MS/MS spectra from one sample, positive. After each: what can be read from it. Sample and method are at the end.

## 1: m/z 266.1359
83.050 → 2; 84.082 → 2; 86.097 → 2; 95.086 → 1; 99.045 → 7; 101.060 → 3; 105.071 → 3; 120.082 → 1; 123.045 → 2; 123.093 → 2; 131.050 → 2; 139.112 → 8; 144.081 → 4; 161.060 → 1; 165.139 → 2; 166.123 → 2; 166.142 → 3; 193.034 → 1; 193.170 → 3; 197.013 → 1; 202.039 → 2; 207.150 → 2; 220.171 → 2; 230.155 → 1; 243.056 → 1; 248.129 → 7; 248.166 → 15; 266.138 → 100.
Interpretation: Tentative composition C12H21NNaO4+. This scan alone may not settle the call. It comes off at 257 s.

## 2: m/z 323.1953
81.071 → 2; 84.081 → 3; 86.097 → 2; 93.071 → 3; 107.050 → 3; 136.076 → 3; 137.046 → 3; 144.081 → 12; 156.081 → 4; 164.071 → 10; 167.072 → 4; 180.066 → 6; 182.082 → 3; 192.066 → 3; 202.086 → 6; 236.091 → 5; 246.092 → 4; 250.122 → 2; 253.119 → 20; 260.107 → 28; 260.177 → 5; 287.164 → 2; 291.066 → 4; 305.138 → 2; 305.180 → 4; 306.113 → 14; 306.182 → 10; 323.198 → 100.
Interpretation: Low-mass fragments fit 144.081 C10H10N+, 107.050 C7H7O+, 84.081 C5H10N+. It comes off at 257 s.

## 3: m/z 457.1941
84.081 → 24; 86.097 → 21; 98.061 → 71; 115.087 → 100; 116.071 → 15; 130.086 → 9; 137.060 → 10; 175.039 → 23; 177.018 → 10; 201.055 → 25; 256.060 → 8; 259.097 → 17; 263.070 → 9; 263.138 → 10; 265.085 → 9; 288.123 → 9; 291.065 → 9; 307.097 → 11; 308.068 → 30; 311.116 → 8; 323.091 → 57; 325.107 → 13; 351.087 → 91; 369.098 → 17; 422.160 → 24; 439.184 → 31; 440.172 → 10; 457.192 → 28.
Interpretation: Losses from the precursor: H2O to 439.184. Low-mass fragments fit 115.087 C5H11N2O+, 98.061 C5H8NO+, 84.081 C5H10N+. Commonly read as 84.081 (lysine or pipecolate immonium), though other structures fit. Candidate ion formulas, none certain: C20H25N8O5+ (score 0.08, explains 93%). It comes off at 264 s.

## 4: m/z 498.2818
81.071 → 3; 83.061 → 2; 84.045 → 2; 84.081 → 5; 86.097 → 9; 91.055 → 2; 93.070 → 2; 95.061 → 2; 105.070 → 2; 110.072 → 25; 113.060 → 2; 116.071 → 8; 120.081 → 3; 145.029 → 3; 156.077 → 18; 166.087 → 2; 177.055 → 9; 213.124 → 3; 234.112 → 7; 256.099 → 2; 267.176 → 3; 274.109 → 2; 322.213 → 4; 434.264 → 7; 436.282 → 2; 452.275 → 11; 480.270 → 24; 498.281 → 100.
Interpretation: Low-mass fragments fit 156.077 C6H10N3O2+, 116.071 C5H10NO2+, 86.097 C5H12N+. Commonly read as 86.097 (leucine or isoleucine immonium), though other structures fit. Candidate ion formulas, none certain: C24H40N3O8+ (score 0.69, explains 100%). If right, neutral C24H39N3O8, [M+H]+. It comes off at 264 s.

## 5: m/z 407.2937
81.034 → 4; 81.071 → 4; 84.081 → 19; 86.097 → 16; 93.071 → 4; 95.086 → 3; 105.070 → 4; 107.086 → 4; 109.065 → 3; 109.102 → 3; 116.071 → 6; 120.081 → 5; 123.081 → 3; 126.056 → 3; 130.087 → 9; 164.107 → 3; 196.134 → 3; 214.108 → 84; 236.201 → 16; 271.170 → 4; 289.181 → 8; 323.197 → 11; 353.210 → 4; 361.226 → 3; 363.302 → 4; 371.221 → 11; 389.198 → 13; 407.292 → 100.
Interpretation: Low-mass fragments fit 130.087 C6H12NO2+, 86.097 C5H12N+, 84.081 C5H10N+. Commonly read as 86.097 (leucine or isoleucine immonium), 84.081 (lysine or pipecolate immonium), though other structures fit. It comes off at 265 s.

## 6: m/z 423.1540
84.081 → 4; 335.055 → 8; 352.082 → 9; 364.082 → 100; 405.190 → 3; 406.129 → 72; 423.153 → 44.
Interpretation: Losses from the precursor: NH3 to 406.129, C3H9N to 364.082. Candidate ion formulas, none certain: C23H23N2O6+ (score 0.53, explains 81%); C15H27N4O8S+ (score 0.18, explains 87%). It comes off at 265 s.

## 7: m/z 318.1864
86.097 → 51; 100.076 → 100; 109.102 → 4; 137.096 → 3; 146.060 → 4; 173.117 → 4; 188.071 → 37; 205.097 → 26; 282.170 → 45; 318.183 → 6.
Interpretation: Low-mass fragments fit 100.076 C5H10NO+, 86.097 C5H12N+. Commonly read as 86.097 (leucine or isoleucine immonium), though other structures fit. It comes off at 266 s.

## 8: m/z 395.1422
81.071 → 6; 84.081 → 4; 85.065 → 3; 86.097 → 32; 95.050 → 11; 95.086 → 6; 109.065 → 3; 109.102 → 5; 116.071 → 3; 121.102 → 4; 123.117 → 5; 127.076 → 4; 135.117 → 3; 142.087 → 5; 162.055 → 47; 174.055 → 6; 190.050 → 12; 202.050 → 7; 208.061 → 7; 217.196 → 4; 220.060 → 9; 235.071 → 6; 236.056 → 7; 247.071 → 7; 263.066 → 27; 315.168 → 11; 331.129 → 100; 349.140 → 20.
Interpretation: Low-mass fragments fit 95.050 C6H7O+, 86.097 C5H12N+, 81.071 C6H9+. Commonly read as 86.097 (leucine or isoleucine immonium), though other structures fit. It comes off at 267 s.

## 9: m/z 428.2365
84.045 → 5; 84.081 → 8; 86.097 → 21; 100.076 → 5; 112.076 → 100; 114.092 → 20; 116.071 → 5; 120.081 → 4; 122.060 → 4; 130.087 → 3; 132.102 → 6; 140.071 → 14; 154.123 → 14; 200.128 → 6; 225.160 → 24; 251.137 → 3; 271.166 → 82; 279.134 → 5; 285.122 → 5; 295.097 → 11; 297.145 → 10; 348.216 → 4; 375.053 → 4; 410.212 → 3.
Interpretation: Low-mass fragments fit 114.092 C6H12NO+, 112.076 C6H10NO+, 86.097 C5H12N+. Commonly read as 86.097 (leucine or isoleucine immonium), though other structures fit. It comes off at 267 s.

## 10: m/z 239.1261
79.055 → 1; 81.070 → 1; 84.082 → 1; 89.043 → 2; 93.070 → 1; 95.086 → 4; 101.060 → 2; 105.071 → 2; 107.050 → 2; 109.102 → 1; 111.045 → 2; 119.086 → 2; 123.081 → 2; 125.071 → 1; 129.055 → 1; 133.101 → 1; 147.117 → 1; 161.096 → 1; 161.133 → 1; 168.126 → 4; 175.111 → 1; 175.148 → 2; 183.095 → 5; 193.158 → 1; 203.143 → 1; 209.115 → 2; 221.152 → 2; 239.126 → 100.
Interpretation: Losses from the precursor: CH2O to 209.115, CH2O2 + H2O to 175.111. Low-mass fragments fit 123.081 C8H11O+, 101.060 C5H9O2+, 95.086 C7H11+. It comes off at 268 s.

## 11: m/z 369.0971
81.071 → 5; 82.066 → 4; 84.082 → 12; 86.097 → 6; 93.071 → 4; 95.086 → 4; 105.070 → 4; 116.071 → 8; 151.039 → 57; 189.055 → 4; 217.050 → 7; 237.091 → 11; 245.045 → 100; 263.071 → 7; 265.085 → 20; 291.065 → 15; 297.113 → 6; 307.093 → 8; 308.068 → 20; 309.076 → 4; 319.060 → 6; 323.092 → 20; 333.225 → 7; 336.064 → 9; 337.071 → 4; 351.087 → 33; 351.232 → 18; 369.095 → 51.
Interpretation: Losses from the precursor: H2O to 351.087, CH2O2 to 323.092. Low-mass fragments fit 116.071 C5H10NO2+, 86.097 C5H12N+, 84.082 C5H10N+. Candidate ion formulas, none certain: C12H21N2O9S+ (score 0.12, explains 88%). It comes off at 269 s.

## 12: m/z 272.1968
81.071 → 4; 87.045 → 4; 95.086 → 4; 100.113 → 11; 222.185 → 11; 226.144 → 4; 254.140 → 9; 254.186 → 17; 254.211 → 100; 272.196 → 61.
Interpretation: Losses from the precursor: H2O to 254.186. Tentative composition C13H26N3O3+. The call may need more than this one scan. It comes off at 269 s.

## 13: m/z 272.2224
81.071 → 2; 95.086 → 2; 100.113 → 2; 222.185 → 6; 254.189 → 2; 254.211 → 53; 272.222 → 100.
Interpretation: Losses from the precursor: H2O to 254.211. Tentatively COC(=O)CCCCCCCC1CCC(O)C(C)N1 (C15H29NO3, [M+H]+). It comes off at 270 s.
Chance of each structure for C15H29NO3 [M+H]+: COC(=O)CCCCCCCC1CCC(O)C(C)N1 (0.52) | something else (0.48)

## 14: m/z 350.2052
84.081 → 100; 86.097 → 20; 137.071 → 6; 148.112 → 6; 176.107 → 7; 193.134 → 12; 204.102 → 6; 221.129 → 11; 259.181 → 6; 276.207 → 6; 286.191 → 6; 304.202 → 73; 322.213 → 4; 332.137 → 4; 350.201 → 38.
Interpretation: Tentative composition C18H28N3O4+. It comes off at 271 s.

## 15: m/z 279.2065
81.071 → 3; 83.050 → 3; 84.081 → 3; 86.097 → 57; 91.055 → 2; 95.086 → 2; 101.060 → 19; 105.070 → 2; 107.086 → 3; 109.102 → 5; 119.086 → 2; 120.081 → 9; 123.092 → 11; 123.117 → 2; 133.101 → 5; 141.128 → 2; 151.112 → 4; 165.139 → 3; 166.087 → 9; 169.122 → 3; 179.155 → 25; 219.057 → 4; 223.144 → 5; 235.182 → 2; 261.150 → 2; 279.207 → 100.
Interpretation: Tentative composition C16H27N2O2+. This scan alone may not settle the call. It comes off at 275 s.

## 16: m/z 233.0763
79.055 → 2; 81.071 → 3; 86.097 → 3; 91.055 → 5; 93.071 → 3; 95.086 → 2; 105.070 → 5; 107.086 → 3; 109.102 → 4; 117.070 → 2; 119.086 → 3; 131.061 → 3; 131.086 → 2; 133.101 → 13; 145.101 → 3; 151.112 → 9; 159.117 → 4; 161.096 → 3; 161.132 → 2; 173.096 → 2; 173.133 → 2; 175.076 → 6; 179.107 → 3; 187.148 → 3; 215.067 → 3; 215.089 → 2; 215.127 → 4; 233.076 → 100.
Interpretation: Losses from the precursor: H2O to 215.067. Low-mass fragments fit 133.101 C10H13+, 105.070 C8H9+, 91.055 C7H7+. Commonly read as 91.055 (benzyl or tropylium), though other structures fit. It comes off at 275 s.

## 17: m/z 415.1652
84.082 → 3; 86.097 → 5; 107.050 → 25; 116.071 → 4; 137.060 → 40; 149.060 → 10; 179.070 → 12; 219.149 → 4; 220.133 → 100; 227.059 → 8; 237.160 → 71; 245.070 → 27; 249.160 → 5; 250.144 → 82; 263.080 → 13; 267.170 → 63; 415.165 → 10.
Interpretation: Low-mass fragments fit 107.050 C7H7O+. Candidate ion formulas, none certain: C17H27N4O6S+ (score 0.15, explains 96%). It comes off at 276 s.

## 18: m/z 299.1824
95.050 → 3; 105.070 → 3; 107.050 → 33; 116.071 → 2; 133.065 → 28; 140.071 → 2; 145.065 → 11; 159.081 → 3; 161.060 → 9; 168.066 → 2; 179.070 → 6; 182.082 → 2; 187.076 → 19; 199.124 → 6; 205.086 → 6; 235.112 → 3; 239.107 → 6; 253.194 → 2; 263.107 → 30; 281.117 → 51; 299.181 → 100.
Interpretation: Low-mass fragments fit 105.070 C8H9+, 95.050 C6H7O+. It comes off at 277 s.

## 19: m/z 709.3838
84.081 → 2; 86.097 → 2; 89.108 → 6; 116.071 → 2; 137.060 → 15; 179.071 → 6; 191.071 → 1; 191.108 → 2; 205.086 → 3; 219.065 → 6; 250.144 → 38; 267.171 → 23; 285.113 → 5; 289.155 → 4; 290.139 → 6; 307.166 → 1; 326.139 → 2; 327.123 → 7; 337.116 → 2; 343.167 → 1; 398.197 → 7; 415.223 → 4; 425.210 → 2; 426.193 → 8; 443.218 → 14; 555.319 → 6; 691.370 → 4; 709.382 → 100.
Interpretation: Low-mass fragments fit 89.108 C4H13N2+. Candidate ion formulas, none certain: C36H58N2O10P+ (score 0.16, explains 96%). It comes off at 283 s.

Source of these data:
Organism or sample type: Mus musculus
Mass spectrometer: Q Exactive
Preparation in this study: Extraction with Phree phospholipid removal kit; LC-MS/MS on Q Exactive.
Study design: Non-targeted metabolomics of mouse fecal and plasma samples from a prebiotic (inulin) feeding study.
Treatment: inulin prebiotic
Extract: Phree phospholipid removal kit
Material: feces
Dataset: Plasma and Fecal Samples
